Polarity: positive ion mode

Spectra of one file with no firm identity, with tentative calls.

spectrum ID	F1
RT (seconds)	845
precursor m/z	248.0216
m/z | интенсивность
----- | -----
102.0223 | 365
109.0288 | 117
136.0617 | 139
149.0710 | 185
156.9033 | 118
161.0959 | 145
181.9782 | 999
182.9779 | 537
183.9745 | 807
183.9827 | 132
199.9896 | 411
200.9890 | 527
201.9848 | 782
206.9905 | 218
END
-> By mass alone: 109.0288 C6H5O2+. Formula: undetermined. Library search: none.

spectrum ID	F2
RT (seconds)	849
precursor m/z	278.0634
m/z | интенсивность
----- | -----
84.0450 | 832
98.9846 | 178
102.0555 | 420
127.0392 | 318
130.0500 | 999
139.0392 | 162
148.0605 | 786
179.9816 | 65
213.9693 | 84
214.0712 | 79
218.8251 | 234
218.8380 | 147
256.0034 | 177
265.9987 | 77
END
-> By mass alone: 148.0605 C5H10NO4+, 139.0392 C7H7O3+, 130.0500 C5H8NO3+, 127.0392 C6H7O3+, 102.0555 C4H8NO2+. Formula: undetermined. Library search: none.

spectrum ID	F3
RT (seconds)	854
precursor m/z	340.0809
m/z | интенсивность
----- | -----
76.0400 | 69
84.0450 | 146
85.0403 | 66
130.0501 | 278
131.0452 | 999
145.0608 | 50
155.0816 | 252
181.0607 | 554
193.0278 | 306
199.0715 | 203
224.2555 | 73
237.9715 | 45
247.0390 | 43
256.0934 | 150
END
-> Likely NC(CCC(=O)NC(CS(=O)O)C(=O)NCC(=O)O)C(=O)O or a close isomer (C10H17N3O8S, [M+H]+). Class: Carboxylic acids and derivatives.
Possible structures for C10H17N3O8S [M+H]+ (probability): NC(CCC(=O)NC(CS(=O)O)C(=O)NCC(=O)O)C(=O)O (73%) | not listed (27%)
Fragment ions: 256.0934: C10H14N3O5+ (loss of H4O3S) | 247.0390: C8H11N2O5S+ (loss of C2H7NO3) | 199.0715: C8H11N2O4+ | 193.0278: C5H9N2O4S+ | 181.0607: C8H9N2O3+ | 155.0816: C7H11N2O2+ | 145.0608: C5H9N2O3+ | 131.0452: C4H7N2O3+ | 130.0501: C5H8NO3+ | 85.0403: C3H5N2O+ | 84.0450: C4H6NO+ | 76.0400: C2H6NO2+

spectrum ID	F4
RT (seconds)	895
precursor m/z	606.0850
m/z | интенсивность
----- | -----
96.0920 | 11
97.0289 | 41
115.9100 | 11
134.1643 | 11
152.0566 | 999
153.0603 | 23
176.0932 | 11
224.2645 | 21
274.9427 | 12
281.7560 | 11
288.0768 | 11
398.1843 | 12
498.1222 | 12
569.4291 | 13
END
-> Tentatively Nc1nc2c(ncn2C2OC(COP(=O)(O)OP(=O)(O)OCC3OC(O)C(O)C(O)C3O)C(O)C2O)c(=O)[nH]1 or a related isomer (C16H25N5O16P2, [M+H]+). Class: Purine nucleotides.
Possible structures for C16H25N5O16P2 [M+H]+ (probability): Guanosine diphosphate mannose, Nc1nc2c(ncn2C2OC(COP(=O)(O)OP(=O)(O)OC3OC(CO)C(O)C(O)C3O)C(O)C2O)c(=O)[nH]1 (25%) | Nc1nc2c(ncn2C2OC(COP(=O)(OC(CO)C(O)C(O)C(O)C=O)OP(=O)(O)O)C(O)C2O)c(=O)[nH]1 (8%) | Nc1nc2c(ncn2C2OC(COP(=O)(O)OP(=O)(O)OCC3OC(O)C(O)C(O)C3O)C(O)C2O)c(=O)[nH]1 (3%) | N=c1nc(O)c2ncn(C3OC(COP(=O)(O)OP(=O)(O)OC4(CO)OCC(O)C(O)C4O)C(O)C3O)c2[nH]1 (3%) | not listed (61%)
Fragment ions: 152.0566: C5H6N5O+ | 97.0289: C5H5O2+

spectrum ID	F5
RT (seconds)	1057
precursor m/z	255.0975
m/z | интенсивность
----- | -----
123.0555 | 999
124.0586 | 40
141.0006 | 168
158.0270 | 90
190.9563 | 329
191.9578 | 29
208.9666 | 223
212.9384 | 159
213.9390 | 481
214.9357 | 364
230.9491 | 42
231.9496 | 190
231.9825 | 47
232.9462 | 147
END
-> The ion is C11H15N2O5+. Much of the strong signal is not assigned to this ion.
